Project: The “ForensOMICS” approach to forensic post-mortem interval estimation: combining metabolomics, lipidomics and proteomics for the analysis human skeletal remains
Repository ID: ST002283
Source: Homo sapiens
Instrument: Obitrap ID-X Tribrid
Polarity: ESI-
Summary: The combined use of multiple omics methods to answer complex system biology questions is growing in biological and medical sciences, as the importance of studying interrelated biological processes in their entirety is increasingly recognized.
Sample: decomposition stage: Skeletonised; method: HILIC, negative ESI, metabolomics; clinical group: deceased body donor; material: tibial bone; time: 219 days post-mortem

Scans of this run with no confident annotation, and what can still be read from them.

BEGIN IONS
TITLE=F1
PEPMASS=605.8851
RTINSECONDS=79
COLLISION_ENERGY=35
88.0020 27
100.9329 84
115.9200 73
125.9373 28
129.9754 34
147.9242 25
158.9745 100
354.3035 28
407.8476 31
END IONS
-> Likely inorganic or metal-containing ion. The spectrum may be mixed.

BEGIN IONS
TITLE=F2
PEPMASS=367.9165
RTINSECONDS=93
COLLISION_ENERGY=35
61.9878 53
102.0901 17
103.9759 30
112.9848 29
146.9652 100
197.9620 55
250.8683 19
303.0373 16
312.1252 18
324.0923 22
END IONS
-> Likely inorganic or metal-containing ion.

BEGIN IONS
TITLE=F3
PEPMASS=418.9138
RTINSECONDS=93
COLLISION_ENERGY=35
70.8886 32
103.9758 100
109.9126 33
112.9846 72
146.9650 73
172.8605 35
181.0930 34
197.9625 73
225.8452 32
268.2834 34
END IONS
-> Likely inorganic or metal-containing ion.

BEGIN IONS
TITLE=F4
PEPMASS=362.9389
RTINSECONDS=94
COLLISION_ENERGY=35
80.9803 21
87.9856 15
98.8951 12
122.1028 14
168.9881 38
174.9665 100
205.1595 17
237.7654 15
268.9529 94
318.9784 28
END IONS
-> Likely inorganic or metal-containing ion. This scan alone may not settle the call.

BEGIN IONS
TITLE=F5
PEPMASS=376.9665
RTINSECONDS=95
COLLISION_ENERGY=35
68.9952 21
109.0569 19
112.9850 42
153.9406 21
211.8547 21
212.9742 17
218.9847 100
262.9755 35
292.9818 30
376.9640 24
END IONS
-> Likely inorganic or metal-containing ion. The spectrum may be mixed.

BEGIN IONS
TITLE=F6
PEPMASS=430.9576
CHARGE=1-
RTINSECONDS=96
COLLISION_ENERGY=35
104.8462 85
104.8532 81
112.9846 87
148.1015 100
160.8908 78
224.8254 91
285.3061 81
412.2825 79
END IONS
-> Likely inorganic or metal-containing ion.

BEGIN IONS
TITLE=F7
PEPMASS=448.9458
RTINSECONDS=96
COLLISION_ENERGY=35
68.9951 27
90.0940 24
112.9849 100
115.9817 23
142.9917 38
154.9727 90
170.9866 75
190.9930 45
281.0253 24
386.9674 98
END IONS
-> Likely inorganic or metal-containing ion. The spectrum may be mixed.

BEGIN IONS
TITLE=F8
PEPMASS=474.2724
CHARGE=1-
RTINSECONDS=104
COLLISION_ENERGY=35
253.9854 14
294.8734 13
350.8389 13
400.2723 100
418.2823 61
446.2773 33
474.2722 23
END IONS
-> Mass differences fit CO to 446.2773, C2H2O3 to 400.2723. Ranked ion formulas (unconfirmed): C23H40NO9- (79% of fragment height); C20H46NO7P2- (79% of fragment height). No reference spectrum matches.

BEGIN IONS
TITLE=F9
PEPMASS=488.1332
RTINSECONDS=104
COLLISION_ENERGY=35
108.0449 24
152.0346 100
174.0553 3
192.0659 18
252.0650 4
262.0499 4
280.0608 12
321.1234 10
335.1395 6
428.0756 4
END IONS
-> Ranked ion formulas (unconfirmed): C27H22NO8- (89% of fragment height). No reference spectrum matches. The spectrum may be mixed.

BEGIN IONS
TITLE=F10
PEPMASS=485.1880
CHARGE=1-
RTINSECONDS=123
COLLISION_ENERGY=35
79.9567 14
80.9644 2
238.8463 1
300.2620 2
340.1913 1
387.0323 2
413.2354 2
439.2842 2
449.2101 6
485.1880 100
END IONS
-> Mass differences fit HCl to 449.2101. Ranked ion formulas (unconfirmed): C23H34ClN2O5S- (54% of fragment height). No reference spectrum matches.

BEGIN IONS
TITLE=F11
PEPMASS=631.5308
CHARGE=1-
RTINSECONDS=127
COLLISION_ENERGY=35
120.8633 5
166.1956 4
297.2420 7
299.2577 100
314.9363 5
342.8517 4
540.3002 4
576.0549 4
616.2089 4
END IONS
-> Ranked ion formulas (unconfirmed): C40H71O5- (46% of fragment height). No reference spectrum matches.

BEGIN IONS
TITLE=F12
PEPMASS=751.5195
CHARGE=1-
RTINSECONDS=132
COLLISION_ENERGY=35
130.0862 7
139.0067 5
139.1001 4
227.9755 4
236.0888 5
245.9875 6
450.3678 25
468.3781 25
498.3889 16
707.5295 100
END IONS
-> Mass differences fit CO2 to 707.5295. Ranked ion formulas (unconfirmed): C38H76N2O10P- (100% of fragment height). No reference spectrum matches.

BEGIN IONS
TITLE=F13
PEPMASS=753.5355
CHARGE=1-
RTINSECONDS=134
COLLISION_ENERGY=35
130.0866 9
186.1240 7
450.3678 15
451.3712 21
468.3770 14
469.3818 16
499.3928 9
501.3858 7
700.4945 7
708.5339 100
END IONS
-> Best ion formula, uncertain: C40H73N4O9-. This scan alone may not settle the call.
Peak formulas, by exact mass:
501.3858 C27H53N2O6-
499.3928 C31H51N2O3-
469.3818 C30H49N2O2-
468.3770 C26H50N3O4-
451.3712 C23H51N2O6-
450.3678 C26H48N3O3-
186.1240 C8H16N3O2-
130.0866 C6H12NO2-

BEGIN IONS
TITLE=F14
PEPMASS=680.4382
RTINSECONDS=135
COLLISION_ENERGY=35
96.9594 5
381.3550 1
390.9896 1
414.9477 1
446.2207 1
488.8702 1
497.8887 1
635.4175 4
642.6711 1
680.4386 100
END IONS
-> Mass differences fit CH3NO to 635.4175. Ranked ion formulas (unconfirmed): C34H66NO10S- (46% of fragment height). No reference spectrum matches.

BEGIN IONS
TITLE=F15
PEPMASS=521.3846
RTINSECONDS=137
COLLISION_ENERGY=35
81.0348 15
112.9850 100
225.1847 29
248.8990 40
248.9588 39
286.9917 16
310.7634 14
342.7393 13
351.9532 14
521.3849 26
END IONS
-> Best ion formula, uncertain: C31H53O6-. This ion alone may not settle the call. Much of the strong signal is not assigned to this ion.

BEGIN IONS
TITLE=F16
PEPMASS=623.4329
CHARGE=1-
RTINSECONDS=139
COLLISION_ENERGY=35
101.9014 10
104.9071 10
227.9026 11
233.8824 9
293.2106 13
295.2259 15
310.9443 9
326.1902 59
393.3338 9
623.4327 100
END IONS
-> Ranked ion formulas (unconfirmed): C39H59O6- (54% of fragment height). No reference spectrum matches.

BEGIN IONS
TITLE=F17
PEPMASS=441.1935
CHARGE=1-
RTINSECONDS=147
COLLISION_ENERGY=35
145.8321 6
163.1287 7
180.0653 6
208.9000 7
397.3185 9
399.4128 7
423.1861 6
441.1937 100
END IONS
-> Best ion formula, uncertain: C23H26FN4O4-.

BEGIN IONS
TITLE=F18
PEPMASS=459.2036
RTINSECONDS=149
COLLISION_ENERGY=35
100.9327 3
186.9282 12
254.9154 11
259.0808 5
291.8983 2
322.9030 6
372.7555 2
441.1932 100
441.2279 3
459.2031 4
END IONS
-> Mass differences fit H2O to 441.1932. Ranked ion formulas (unconfirmed): C25H31O8- (43% of fragment height); C26H27N4O4- (43% of fragment height); C23H28FN4O5- (47% of fragment height). Top candidate: [M-H]- of C25H32O8. If C25H31O8-: main product ions: 441.1932 C25H29O7-, 259.0808 C11H15O7-. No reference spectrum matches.

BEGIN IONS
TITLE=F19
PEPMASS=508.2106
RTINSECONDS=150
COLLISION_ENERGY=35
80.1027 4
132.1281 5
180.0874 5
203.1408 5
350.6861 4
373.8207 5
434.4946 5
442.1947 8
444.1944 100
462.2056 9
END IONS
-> Mass differences fit CH2O2 + H2O to 444.1944. Ranked ion formulas (unconfirmed): C24H34N3O7S- (60% of fragment height). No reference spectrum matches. The spectrum may be mixed.

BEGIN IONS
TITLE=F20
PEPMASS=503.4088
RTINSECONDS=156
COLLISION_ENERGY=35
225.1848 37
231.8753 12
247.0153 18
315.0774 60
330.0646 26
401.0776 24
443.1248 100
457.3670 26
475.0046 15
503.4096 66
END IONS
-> Best ion formula, uncertain: C32H55O4-. This ion alone may not settle the call. The spectrum may be mixed.

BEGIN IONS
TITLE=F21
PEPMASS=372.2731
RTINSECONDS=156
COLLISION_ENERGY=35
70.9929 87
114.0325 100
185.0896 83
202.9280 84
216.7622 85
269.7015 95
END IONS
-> Best ion formula, uncertain: C20H38NO5-. This scan alone may not settle the call. Much of the strong signal is not assigned to this ion.

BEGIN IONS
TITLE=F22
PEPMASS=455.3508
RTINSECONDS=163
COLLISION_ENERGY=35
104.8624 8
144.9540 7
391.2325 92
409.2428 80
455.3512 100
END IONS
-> Ion formula C30H47O3-; adduct and structure open. This scan alone may not settle the call. Much of the strong signal is not assigned to this ion.

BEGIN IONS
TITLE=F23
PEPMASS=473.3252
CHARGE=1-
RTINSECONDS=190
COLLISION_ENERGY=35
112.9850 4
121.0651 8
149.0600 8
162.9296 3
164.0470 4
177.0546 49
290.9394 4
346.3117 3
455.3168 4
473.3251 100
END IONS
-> C29H45O5-; most likely C29H46O5 as [M-H]-. No structure assigned.
Chance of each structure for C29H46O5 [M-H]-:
Cc1c(C)c2c(c(C=O)c1O)CCC(C)(CCCC(C)CCCC(C)CCCC(C)C(=O)O)O2 (in silico): 16%
Cc1c(O)c(C=O)c(C)c2c1CCC(C)(CCCC(C)CCCC(C)CCCC(C)C(=O)O)O2 (in silico): 4%
other: 80%
Peak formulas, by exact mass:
473.3251 C29H45O5- (precursor)
455.3168 C29H43O4- loss of H2O
177.0546 C10H9O3-
149.0600 C9H9O2-
121.0651 C8H9O-

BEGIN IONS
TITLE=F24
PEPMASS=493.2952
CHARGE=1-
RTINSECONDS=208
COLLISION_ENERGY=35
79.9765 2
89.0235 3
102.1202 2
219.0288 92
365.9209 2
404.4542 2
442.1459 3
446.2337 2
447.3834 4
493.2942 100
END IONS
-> Ranked ion formulas (unconfirmed): C31H41O5- (50% of fragment height). Top candidate: [M-H]- of C31H42O5. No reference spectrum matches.

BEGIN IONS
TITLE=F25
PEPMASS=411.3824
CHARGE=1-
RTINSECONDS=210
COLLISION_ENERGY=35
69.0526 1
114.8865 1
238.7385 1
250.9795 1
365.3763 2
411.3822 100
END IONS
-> Best ion formula, uncertain: C26H51O3-.

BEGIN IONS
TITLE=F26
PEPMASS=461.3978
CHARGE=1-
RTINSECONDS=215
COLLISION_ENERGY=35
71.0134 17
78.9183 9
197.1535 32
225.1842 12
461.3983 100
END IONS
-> Ion formula C30H53O3-; adduct and structure open. This scan alone may not settle the call.
Peak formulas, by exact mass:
461.3983 C30H53O3- (precursor)
225.1842 C14H25O2-
197.1535 C12H21O2-
71.0134 C3H3O2-

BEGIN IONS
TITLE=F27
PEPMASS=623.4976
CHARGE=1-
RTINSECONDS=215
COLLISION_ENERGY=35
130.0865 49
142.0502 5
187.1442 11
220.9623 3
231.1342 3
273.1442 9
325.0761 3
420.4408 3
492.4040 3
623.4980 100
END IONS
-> Ranked ion formulas (unconfirmed): C36H67N2O6- (82% of fragment height). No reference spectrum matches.

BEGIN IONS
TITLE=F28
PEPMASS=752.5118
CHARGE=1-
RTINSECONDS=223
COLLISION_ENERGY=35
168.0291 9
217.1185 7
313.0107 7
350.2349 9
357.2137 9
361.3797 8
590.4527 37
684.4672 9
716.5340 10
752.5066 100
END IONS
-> Mass differences fit HCl to 716.5340, C6H10O5 to 590.4527. No formula scored well. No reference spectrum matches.

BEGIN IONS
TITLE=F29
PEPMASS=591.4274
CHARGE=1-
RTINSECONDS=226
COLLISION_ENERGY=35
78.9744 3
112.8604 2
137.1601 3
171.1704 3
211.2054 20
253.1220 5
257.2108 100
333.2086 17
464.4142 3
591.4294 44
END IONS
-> Ranked ion formulas (unconfirmed): C35H59O7- (68% of fragment height). Top candidate: [M-H]- of C35H60O7. If C35H59O7-: main product ions: 333.2086 C20H29O4-, 257.2108 C15H29O3-, 253.1220 C17H17O2-, 211.2054 C14H27O-. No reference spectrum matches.

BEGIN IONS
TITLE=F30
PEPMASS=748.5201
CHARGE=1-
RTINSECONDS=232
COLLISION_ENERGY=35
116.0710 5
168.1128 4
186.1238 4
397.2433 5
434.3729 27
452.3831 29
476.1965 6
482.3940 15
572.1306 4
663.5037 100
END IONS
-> Ranked ion formulas (unconfirmed): C39H74NO12- (73% of fragment height). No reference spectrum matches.
